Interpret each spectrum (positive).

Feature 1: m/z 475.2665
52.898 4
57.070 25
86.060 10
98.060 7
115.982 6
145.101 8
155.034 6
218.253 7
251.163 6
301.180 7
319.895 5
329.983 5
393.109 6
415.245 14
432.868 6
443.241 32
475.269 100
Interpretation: Best ion formula, uncertain: C25H40NaO7+. Elutes at 6.8 min.
Assigned peaks: m/z 57.070 C4H9+; m/z 145.101 C11H13+; m/z 155.034 C7H7O4+; m/z 301.180 C19H25O3+ loss of C6H15NaO4; m/z 415.245 C23H36NaO5+ loss of C2H4O2; m/z 443.241 C24H36NaO6+ loss of CH4O; m/z 475.269 precursor

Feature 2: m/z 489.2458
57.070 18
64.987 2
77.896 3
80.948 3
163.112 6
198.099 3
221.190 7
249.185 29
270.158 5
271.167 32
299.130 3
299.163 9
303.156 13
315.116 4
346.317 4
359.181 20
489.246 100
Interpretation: Best ion formula, uncertain: C25H38NaO8+. Elutes at 6.4 min.
Assigned peaks: m/z 57.070 C4H9+; m/z 64.987 HO4+; m/z 163.112 C11H15O+; m/z 221.190 C15H25O+; m/z 249.185 C16H25O2+; m/z 271.167 C16H24NaO2+; m/z 299.163 C17H24NaO3+ loss of C8H14O5; m/z 303.156 C16H24NaO4+ loss of C9H14O4; m/z 489.246 precursor

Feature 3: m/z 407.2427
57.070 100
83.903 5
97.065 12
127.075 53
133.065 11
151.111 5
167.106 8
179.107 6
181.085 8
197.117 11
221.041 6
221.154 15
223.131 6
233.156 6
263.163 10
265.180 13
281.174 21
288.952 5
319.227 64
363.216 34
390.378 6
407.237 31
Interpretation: Best ion formula, uncertain: C23H35O6+. Elutes at 6.5 min.
Assigned peaks: m/z 57.070 C4H9+; m/z 97.065 C6H9O+; m/z 127.075 C7H11O2+; m/z 133.065 C9H9O+; m/z 151.111 C10H15O+; m/z 167.106 C10H15O2+; m/z 179.107 C11H15O2+; m/z 181.085 C10H13O3+; m/z 197.117 C11H17O3+; m/z 221.154 C14H21O2+ loss of C9H14O4; m/z 263.163 C16H23O3+ loss of C7H12O3; m/z 265.180 C16H25O3+ loss of C7H10O3; m/z 281.174 C16H25O4+ loss of C7H10O2; m/z 319.227 C20H31O3+ loss of C3H4O3; m/z 363.216 C21H31O5+ loss of C2H4O

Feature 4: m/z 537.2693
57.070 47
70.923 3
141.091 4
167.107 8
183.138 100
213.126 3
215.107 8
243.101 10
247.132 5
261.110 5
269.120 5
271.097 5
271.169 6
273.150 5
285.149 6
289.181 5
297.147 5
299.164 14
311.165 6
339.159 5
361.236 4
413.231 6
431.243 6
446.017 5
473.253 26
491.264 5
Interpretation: Ion C28H41O10+, likely [M+H]+ of C28H40O10; structure open. Elutes at 6.3 min.
Assigned peaks: m/z 57.070 C4H9+; m/z 167.107 C10H15O2+; m/z 183.138 C11H19O2+; m/z 215.107 C14H15O2+; m/z 243.101 C15H15O3+; m/z 247.132 C15H19O3+; m/z 271.097 C16H15O4+; m/z 271.169 C18H23O2+; m/z 285.149 C18H21O3+; m/z 299.164 C19H23O3+; m/z 311.165 C20H23O3+; m/z 361.236 C22H33O4+ loss of C6H8O6; m/z 413.231 C25H33O5+ loss of C3H8O5; m/z 431.243 C25H35O6+ loss of C3H6O4; m/z 473.253 C27H37O7+ loss of CH2O2 + H2O; m/z 491.264 C27H39O8+ loss of CH2O2

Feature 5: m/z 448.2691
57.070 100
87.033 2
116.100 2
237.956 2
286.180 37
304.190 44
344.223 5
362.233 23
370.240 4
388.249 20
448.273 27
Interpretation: Best ion formula, uncertain: C25H38NO6+. Elutes at 6.6 min.
Assigned peaks: m/z 57.070 C4H9+; m/z 286.180 C18H24NO2+ loss of C7H14O4; m/z 304.190 C18H26NO3+ loss of C7H12O3; m/z 344.223 C21H30NO3+ loss of C4H8O3; m/z 362.233 C21H32NO4+ loss of C4H6O2; m/z 388.249 C23H34NO4+ loss of C2H4O2; m/z 448.273 precursor

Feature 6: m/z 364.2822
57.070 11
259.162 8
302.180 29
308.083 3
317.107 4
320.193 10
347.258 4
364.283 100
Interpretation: Best ion formula, uncertain: C20H39NNaO3+. This ion alone may not settle the call. Elutes at 6.4 min.

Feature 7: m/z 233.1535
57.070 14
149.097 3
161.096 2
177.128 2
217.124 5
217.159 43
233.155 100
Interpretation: The ion is C15H21O2+. Elutes at 6.7 min.

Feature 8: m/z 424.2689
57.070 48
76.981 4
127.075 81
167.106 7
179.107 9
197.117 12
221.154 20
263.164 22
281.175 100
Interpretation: Ion C23H38NO6+, likely [M+NH4]+ of C23H34O6; structure open. Elutes at 6.5 min.
Assigned peaks: m/z 57.070 C4H9+; m/z 127.075 C7H11O2+; m/z 167.106 C10H15O2+; m/z 179.107 C11H15O2+; m/z 197.117 C11H17O3+; m/z 221.154 C14H21O2+; m/z 263.164 C16H23O3+ loss of C7H15NO3; m/z 281.175 C16H25O4+ loss of C7H13NO2

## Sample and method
Source given for the study: environmental samples
MS platform: Q Exactive
Study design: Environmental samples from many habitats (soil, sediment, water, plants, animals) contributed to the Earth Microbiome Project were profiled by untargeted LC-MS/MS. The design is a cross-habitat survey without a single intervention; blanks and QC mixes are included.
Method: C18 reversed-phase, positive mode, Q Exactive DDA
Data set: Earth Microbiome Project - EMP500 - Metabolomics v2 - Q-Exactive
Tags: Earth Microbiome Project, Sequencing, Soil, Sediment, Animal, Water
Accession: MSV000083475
